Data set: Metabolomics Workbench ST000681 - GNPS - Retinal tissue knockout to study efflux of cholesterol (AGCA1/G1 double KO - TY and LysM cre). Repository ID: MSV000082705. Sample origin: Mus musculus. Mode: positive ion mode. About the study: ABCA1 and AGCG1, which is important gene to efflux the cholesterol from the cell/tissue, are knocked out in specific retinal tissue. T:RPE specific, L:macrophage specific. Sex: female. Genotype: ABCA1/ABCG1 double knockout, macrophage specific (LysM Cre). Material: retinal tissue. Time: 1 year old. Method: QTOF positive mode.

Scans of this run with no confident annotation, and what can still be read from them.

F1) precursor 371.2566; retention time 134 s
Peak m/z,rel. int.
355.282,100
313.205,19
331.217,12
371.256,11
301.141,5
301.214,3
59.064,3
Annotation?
Tentative composition C19H40KO4+. This ion alone may not settle the call. Much of the strong signal is not assigned to this ion.

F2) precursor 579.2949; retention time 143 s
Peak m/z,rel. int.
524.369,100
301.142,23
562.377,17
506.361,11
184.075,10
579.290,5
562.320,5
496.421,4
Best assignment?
Tentative composition C32H44NaO8+. This ion alone may not settle the call. Much of the strong signal is not assigned to this ion.

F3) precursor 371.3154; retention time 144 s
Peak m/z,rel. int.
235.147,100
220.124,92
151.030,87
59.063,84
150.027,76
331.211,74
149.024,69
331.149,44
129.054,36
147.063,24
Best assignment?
Tentative composition C22H43O4+. This spectrum alone may not be enough to confirm it. Much of the strong signal is not assigned to this ion.

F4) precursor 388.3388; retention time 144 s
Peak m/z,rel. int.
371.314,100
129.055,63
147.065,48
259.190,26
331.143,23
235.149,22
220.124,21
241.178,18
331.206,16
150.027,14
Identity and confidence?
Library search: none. No confident formula. Losses from the precursor: NH3 to 371.314.

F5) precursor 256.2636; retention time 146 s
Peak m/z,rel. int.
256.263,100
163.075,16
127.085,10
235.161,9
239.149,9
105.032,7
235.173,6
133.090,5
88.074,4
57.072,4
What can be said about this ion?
Tentative composition C16H34NO+. This spectrum alone may not be enough to confirm it.

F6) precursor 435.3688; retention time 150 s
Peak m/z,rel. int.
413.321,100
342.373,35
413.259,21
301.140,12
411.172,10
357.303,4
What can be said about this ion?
Tentative composition C24H51O6+. This ion alone may not settle the call. Much of the strong signal is not assigned to this ion.

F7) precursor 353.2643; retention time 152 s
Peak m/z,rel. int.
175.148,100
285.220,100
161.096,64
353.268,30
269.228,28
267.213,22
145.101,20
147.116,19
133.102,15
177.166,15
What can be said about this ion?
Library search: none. No confident formula. Low-mass fragments fit 145.101 C11H13+, 133.102 C10H13+.

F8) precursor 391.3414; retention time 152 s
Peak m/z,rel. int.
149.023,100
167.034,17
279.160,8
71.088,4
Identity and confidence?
Tentative composition C22H47O5+. This spectrum alone may not be enough to confirm it.

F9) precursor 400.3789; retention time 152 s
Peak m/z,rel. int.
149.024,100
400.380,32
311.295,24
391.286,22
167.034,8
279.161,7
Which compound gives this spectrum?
Ion C24H50NO3+, likely [M]+ of C24H50NO3; structure open.

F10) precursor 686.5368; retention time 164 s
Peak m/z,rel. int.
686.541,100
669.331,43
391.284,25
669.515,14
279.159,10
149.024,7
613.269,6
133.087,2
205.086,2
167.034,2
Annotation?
The ion is C35H76NO11+.

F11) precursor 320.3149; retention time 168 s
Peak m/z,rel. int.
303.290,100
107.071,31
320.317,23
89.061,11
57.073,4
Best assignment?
[M+NH4]+ of C18H38O3; a weak lead is 2-(2-tetradecoxyethoxy)ethanol, CCCCCCCCCCCCCCOCCOCCO or something close to it. Confidence 0.61.
Structure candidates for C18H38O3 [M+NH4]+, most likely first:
0.61 2-(2-tetradecoxyethoxy)ethanol, CCCCCCCCCCCCCCOCCOCCO
0.39 not listed
Peak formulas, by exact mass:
107.071 C4H11O3+
303.290 C18H39O3+ (NH3 lost)
320.317 precursor

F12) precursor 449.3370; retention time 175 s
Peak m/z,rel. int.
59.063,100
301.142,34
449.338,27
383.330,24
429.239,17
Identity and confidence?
The ion is C26H45N2O4+. This ion alone may not settle the call. Much of the strong signal is not assigned to this ion.

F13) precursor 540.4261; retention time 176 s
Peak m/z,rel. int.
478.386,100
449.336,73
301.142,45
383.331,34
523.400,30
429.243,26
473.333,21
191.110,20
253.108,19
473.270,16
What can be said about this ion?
Tentative composition C31H58NO6+. Much of the strong signal is not assigned to this ion.

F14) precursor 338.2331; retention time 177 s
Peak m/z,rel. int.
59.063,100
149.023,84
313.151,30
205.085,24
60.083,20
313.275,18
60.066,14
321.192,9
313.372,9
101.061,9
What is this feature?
Tentative composition C19H32NO4+. Much of the strong signal is not assigned to this ion.

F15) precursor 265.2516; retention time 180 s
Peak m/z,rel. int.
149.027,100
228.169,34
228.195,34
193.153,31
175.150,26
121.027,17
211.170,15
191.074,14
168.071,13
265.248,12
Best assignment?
Tentative composition C18H33O+. This ion alone may not settle the call. Much of the strong signal is not assigned to this ion.

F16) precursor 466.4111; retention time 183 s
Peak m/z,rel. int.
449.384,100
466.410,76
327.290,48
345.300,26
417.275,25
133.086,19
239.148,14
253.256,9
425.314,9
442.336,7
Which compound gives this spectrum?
Tentative composition C25H56NO6+. This spectrum alone may not be enough to confirm it. Confidence 0.56.
Peak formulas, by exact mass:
239.148 C10H23O6+
449.384 C25H53O6+ (NH3 lost)
466.410 precursor

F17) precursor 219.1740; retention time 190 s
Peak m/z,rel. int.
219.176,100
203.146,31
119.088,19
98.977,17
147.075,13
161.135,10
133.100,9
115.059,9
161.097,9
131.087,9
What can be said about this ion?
Tentative composition C15H23O+. This spectrum alone may not be enough to confirm it.

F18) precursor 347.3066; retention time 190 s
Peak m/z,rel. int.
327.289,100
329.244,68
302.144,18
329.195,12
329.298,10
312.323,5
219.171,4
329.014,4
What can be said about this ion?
The ion is C20H41O4+. What was isolated is the M+2 isotope of that ion.

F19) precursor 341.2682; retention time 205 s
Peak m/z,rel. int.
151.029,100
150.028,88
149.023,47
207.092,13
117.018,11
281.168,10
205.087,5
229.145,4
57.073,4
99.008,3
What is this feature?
Tentative composition C20H37O4+. This spectrum alone may not be enough to confirm it. Much of the strong signal is not assigned to this ion.

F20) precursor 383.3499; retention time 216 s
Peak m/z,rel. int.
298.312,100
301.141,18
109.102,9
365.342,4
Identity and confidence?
Tentative composition C24H47O3+. This scan alone may not settle the call. Much of the strong signal is not assigned to this ion.

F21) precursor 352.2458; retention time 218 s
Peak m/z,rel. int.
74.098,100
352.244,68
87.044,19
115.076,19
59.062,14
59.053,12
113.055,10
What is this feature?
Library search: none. No confident formula. Low-mass fragments fit 115.076 C6H11O2+, 87.044 C4H7O2+.

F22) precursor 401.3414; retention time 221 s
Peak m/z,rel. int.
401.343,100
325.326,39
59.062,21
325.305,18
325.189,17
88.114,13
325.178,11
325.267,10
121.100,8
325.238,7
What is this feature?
Tentative composition C27H45O2+.

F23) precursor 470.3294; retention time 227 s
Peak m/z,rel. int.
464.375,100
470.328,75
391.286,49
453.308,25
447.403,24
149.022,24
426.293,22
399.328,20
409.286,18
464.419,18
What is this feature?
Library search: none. No confident formula.

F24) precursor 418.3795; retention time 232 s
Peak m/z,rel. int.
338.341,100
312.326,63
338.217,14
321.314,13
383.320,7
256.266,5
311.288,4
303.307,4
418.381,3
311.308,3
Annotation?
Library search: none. Formula candidates: C26H48N3O+ (51% of fragment height).

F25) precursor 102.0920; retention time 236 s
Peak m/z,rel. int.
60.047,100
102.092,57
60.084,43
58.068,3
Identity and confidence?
Tentative composition C5H12NO+.

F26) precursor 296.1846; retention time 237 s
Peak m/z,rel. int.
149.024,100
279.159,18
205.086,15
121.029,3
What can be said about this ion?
Likely Dibutyl phthalate, CCCCOC(=O)c1ccccc1C(=O)OCCCC or a close isomer (C16H22O4, [M+NH4]+). Confidence 0.90.
Structure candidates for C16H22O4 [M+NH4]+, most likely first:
0.45 Dibutyl phthalate, CCCCOC(=O)c1ccccc1C(=O)OCCCC
0.03 Diisobutyl phthalate, CC(C)COC(=O)c1ccccc1C(=O)OCC(C)C
0.52 not listed
Peak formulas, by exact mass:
149.024 C8H5O3+
279.159 C16H23O4+ (NH3 lost)

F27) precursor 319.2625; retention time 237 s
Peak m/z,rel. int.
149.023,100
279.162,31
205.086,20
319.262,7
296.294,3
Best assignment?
Tentative composition C21H35O2+. Much of the strong signal is not assigned to this ion.

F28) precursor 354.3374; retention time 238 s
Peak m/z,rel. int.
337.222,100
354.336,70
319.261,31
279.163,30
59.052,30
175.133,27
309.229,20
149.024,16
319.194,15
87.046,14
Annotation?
Tentative composition C22H44NO2+. This spectrum alone may not be enough to confirm it. Much of the strong signal is not assigned to this ion.

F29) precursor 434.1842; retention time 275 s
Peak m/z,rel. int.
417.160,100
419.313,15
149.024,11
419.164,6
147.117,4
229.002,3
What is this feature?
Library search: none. Formula candidates: C22H29ClN3O4+ (80% of fragment height); C19H34NO6P2+ (83% of fragment height). Losses from the precursor: NH3 to 417.160.

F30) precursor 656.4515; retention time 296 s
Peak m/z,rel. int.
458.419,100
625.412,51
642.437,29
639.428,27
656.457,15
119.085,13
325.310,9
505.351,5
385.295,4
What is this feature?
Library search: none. Formula candidates: C39H62NO7+ (82% of fragment height). Under C39H62NO7+: main product ions: 642.437 C38H60NO7+, 639.428 C39H59O7+, 625.412 C38H57O7+, 505.351 C30H49O6+, 458.419 C27H56NO4+, 325.310 C21H41O2+, 119.085 C9H11+. Losses from the precursor: NH3 to 639.428, CH5N to 625.412.

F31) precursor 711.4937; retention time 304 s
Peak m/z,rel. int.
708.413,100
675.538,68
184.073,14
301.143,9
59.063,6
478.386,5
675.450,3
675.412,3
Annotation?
Tentative composition C40H72O8P+. This ion alone may not settle the call. Much of the strong signal is not assigned to this ion.

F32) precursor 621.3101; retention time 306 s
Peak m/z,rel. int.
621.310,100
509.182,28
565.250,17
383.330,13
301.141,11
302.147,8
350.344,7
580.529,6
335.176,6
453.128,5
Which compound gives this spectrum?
Tentative composition C33H51O7P2+. This spectrum alone may not be enough to confirm it.

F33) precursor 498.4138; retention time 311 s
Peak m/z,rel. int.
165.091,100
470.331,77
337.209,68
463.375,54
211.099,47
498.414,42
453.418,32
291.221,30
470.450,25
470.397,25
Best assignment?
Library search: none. No confident formula.

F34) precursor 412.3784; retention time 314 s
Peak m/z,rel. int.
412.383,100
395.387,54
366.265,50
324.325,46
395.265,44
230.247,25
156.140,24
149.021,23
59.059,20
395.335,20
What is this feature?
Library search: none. No confident formula. Low-mass fragments fit 156.140 C9H18NO+.
